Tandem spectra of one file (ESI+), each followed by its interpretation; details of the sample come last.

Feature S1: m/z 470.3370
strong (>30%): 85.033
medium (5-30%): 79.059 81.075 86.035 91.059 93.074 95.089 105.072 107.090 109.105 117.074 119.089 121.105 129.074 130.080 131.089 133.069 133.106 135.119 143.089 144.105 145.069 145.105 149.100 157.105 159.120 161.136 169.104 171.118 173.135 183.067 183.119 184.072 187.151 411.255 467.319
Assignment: No confident formula. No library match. Observed at 400 s.

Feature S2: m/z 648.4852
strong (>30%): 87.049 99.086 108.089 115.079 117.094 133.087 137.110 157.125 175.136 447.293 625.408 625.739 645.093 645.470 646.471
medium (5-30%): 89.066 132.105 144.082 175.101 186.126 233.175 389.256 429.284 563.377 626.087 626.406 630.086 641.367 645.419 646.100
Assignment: No confident formula. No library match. Observed at 532 s.

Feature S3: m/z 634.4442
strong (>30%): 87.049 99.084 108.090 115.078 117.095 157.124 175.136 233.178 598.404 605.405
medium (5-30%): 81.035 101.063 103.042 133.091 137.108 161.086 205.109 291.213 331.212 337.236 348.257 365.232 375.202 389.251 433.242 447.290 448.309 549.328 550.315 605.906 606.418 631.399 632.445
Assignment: Losses from the precursor: C2H4 to 606.418. No confident formula. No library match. Observed at 480 s.

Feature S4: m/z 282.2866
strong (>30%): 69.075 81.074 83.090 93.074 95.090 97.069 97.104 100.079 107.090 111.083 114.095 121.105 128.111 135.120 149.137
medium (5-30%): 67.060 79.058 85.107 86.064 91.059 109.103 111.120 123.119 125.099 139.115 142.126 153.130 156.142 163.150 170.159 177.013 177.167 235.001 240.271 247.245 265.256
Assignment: No confident formula. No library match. Observed at 484 s.

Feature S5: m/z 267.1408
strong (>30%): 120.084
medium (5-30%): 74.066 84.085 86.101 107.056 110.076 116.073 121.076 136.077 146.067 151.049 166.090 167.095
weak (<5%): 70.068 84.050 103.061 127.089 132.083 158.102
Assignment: Best ion formula, uncertain: C18H19O2+. The call may need more than this one scan. Some main peaks are unassigned, so the spectrum may be mixed. Observed at 130 s.

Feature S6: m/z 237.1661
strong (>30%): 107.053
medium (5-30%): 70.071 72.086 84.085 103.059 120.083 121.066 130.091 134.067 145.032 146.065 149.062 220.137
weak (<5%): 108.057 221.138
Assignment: Candidate ion formulas, none certain: C10H25N2O2S+ 0.26. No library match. Observed at 80 s.

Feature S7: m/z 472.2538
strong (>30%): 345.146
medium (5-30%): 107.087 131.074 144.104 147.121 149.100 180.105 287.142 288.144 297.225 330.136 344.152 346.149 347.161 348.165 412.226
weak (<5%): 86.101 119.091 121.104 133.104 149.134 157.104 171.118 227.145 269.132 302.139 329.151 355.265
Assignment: No confident formula. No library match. Observed at 277 s.

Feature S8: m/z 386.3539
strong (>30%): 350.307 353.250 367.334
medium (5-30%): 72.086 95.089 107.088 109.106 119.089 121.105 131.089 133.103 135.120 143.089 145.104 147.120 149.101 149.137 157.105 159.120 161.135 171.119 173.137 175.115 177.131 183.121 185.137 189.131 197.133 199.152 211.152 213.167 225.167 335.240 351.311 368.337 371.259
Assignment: No confident formula. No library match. Observed at 322 s.

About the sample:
Source: Mus musculus
Mass spectrometer: impact
Material: feces
Treatment: uninfected control
Time: day 49 post-infection
Health: healthy
Infection phase: post
Method: LC-MS C18 positive ESI, maXis Impact
Latitude and longitude as deposited: 32.84 N, 117.26 W
Extract: 50% methanol
